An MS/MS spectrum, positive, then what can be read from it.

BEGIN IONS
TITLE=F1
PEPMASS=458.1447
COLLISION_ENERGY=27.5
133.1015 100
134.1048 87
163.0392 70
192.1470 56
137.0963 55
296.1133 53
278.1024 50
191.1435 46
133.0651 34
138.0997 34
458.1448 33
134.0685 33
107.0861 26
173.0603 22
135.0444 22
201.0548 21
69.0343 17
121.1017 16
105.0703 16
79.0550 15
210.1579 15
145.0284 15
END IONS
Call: Small ions: 137.0963 C9H13O+, 133.1015 C10H13+, 121.1017 C9H13+, 107.0861 C8H11+, 105.0703 C8H9+.

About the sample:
Study organism: Perilla frutescens
MS platform: Q Exactive
Project: Reference metabolome of Perilla frutescens, several tissues, redundant spectra removed
